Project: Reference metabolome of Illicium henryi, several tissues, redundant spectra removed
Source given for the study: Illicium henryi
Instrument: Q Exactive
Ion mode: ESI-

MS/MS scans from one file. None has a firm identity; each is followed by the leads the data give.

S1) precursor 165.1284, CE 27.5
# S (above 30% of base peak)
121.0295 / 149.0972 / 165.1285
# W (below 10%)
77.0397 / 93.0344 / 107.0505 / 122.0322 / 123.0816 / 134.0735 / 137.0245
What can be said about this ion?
Likely formula C11H18O ([M-H]-, ion C11H17O-).

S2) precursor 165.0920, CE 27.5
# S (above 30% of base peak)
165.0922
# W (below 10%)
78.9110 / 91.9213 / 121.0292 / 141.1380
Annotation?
The ion is C10H13O2-.

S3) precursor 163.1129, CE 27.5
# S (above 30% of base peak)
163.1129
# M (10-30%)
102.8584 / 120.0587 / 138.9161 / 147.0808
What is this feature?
Likely formula C11H16O ([M-H]-, ion C11H15O-).
Candidates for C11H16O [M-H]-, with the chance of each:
  3-methyl-4-(2-methylpropyl)phenol, Cc1cc(O)ccc1CC(C)C 0.13
  3-butyl-4-methylphenol, CCCCc1cc(O)ccc1C 0.05
  none of these 0.82
Peaks:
  m/z 163.1129 precursor
  m/z 147.0808 C10H11O-
  m/z 120.0587 C8H8O-•

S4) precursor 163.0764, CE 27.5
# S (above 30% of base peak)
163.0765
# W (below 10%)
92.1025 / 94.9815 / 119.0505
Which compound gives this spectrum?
The ion is C10H11O2-.

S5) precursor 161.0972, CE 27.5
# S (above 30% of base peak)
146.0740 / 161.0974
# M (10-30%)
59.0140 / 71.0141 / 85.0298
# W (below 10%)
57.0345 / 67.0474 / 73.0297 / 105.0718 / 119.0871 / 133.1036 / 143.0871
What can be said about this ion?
Likely formula C11H14O ([M-H]-, ion C11H13O-).

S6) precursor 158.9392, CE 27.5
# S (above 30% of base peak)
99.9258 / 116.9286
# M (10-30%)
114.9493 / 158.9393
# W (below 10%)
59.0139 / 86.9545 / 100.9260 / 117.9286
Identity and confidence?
Likely inorganic or metal-containing ion.

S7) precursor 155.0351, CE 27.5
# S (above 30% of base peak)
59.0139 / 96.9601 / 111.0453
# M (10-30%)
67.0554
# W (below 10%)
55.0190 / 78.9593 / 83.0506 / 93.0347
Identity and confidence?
Likely formula C7H8O4 ([M-H]-, ion C7H7O4-).
Candidates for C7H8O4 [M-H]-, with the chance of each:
  4-carboxymethyl-3-methylbut-2-en-1,4-olide, CC1=CC(=O)OC1CC(=O)O 0.16
  2-(4-methyl-5-oxo-2H-furan-2-yl)acetic acid, CC1=CC(CC(=O)O)OC1=O 0.12
  1,6-Dioxaspiro(4.4)nonane-2,7-dione, O=C1CCC2(CCC(=O)O2)O1 0.08
  none of these 0.64
Peaks:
  m/z 111.0453 C6H7O2-
  m/z 93.0347 C6H5O-
  m/z 67.0554 C5H7-
  m/z 59.0139 C2H3O2-
  m/z 55.0190 C3H3O-

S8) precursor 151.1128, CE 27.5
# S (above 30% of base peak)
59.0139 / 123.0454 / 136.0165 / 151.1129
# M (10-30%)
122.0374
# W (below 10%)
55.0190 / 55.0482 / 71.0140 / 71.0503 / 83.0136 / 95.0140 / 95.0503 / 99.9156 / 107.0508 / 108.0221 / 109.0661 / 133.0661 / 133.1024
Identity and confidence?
The ion is C10H15O-. Some main peaks are unassigned, so the spectrum may be mixed.

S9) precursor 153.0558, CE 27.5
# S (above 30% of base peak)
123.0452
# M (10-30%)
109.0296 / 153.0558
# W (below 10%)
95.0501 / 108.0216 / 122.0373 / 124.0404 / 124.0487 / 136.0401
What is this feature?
Tentatively Hydroxytyrosol, OCCc1ccc(O)c(O)c1 (C8H10O3, [M-H]-). Likely class: Phenols.
Candidates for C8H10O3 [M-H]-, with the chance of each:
  Hydroxytyrosol, OCCc1ccc(O)c(O)c1 0.68
  5-hydroxy-2-oxabicyclo[3.3.1]non-7-en-6-one, O=C1C=CC2CC1(O)CCO2 0.06
  4-hydroxy-4-(2-hydroxyethyl)cyclohexa-2,5-dien-1-one, O=C1C=CC(O)(CCO)C=C1 0.04
  none of these 0.22
Peaks:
  m/z 153.0558 precursor
  m/z 123.0452 C7H7O2-
  m/z 109.0296 C6H5O2-

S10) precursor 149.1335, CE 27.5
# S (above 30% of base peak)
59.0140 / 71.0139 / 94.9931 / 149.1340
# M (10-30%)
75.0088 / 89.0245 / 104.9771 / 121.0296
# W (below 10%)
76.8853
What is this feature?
No confident formula. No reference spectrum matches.

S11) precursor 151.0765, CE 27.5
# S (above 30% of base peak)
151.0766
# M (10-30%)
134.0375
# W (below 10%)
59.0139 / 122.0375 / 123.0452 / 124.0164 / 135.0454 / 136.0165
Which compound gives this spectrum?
Likely formula C9H12O2 ([M-H]-, ion C9H11O2-).
Candidates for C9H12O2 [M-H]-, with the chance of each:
  3-isopropylcatechol, CC(C)c1cccc(O)c1O 0.44
  2-Isopropyl-1,4-benzenediol, CC(C)c1cc(O)ccc1O 0.17
  2-hydroxy-6-propan-2-ylcyclohexa-2,5-dien-1-one, CC(C)C1=CCC=C(O)C1=O 0.04
  none of these 0.35
Peaks:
  m/z 151.0766 precursor
  m/z 135.0454 C8H7O2-
  m/z 123.0452 C7H7O2-
  m/z 122.0375 C7H6O2-•
  m/z 59.0139 C2H3O2-

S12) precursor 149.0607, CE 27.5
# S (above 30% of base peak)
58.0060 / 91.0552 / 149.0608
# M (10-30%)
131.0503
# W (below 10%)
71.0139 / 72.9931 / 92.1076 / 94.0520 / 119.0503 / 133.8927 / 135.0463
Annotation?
Likely 2-hydroxy-3-phenylpropanal, O=CC(O)Cc1ccccc1 (C9H10O2, [M-H]-). Likely class: Benzene and substituted derivatives.
Candidates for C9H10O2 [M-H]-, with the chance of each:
  2-hydroxy-3-phenylpropanal, O=CC(O)Cc1ccccc1 0.72
  2-benzyloxiran-2-ol, OC1(Cc2ccccc2)CO1 0.05
  oxido(3-phenylpropylidene)oxidanium, [O-][O+]=CCCc1ccccc1 0.04
  3-benzyloxiran-2-ol, OC1OC1Cc1ccccc1 0.04
  none of these 0.15
Peaks:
  m/z 149.0608 precursor
  m/z 135.0463 C8H7O2-
  m/z 131.0503 C9H7O-
  m/z 119.0503 C8H7O-
  m/z 91.0552 C7H7- (*Cc1ccccc1)
  m/z 71.0139 C3H3O2-

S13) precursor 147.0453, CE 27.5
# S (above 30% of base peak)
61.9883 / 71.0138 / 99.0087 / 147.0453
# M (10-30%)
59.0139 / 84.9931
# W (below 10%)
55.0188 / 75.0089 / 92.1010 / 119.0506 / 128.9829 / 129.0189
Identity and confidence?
The ion is C9H7O2-. Some main peaks are unassigned, so the spectrum may be mixed.

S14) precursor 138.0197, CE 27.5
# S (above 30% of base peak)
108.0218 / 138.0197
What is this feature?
Likely formula C6H5NO3 ([M-H]-, ion C6H4NO3-).

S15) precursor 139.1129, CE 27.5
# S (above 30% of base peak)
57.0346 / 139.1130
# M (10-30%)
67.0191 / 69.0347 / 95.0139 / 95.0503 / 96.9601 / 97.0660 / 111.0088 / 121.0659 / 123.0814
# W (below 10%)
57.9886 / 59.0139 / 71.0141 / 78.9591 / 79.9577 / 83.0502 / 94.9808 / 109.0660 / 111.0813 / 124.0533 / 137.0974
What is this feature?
Likely formula C9H16O ([M-H]-, ion C9H15O-).
Peaks:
  m/z 139.1130 precursor
  m/z 123.0814 C8H11O-
  m/z 111.0813 C7H11O-
  m/z 109.0660 C7H9O-
  m/z 97.0660 C6H9O-
  m/z 95.0503 C6H7O-
  m/z 83.0502 C5H7O-
  m/z 69.0347 C4H5O-
  m/z 67.0191 C4H3O-
  m/z 57.0346 C3H5O-

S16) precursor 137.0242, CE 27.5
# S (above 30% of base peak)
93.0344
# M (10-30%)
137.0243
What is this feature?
Tentatively Salicylic acid, O=C(O)c1ccccc1O (C7H6O3, [M-H]-).
Candidates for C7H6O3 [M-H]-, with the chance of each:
  Salicylic acid, O=C(O)c1ccccc1O 0.52
  4-Hydroxybenzoic acid, O=C(O)c1ccc(O)cc1 0.18
  O=C(O)C1=CC(=CO)C=C1 0.05
  none of these 0.25
Peaks:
  m/z 137.0243 precursor
  m/z 93.0344 C6H5O-

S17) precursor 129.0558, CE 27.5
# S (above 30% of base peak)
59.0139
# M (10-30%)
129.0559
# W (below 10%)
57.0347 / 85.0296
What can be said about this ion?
Likely formula C6H10O3 ([M-H]-, ion C6H9O3-).
Peaks:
  m/z 129.0559 precursor
  m/z 59.0139 C2H3O2-
  m/z 57.0347 C3H5O-

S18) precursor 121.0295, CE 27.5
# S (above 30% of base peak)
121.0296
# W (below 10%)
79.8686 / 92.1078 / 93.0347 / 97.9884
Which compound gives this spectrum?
Likely formula C7H6O2 ([M-H]-, ion C7H5O2-).

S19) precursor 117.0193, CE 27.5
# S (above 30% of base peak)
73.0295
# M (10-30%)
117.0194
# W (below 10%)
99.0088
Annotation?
Likely Succinic acid, O=C(O)CCC(=O)O (C4H6O4, [M-H]-).
Candidates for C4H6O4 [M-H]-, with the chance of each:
  Succinic acid, O=C(O)CCC(=O)O 0.72
  none of these 0.28
Peaks:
  m/z 117.0194 precursor
  m/z 99.0088 C4H3O3-
  m/z 73.0295 C3H5O2-

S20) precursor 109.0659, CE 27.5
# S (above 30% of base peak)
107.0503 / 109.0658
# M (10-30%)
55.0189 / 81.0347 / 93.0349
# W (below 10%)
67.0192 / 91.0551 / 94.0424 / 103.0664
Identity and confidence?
Likely formula C7H10O ([M-H]-, ion C7H9O-).

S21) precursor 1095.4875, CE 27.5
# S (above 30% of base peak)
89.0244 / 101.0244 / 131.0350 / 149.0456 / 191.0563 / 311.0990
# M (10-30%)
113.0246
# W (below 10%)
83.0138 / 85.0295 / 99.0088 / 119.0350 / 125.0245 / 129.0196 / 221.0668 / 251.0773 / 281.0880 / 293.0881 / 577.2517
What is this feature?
Ion formula probably C50H79O26-.
Peaks:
  m/z 311.0990 C11H19O10-
  m/z 293.0881 C11H17O9-
  m/z 251.0773 C9H15O8-
  m/z 221.0668 C8H13O7-
  m/z 191.0563 C7H11O6-
  m/z 149.0456 C5H9O5-
  m/z 131.0350 C5H7O4-
  m/z 129.0196 C5H5O4-
  m/z 125.0245 C6H5O3-
  m/z 119.0350 C4H7O4-
  m/z 113.0246 C5H5O3-
  m/z 101.0244 C4H5O3-
  m/z 99.0088 C4H3O3-
  m/z 89.0244 C3H5O3-
  m/z 85.0295 C4H5O2-

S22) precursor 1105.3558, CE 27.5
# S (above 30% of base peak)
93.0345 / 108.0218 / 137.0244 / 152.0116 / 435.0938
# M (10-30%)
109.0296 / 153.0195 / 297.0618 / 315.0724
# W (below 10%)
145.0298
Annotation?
Low-mass fragments fit 109.0296 C6H5O2-, 93.0345 C6H5O-. Commonly read as 93.0345 (phenolate), though other structures fit. No confident formula. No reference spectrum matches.
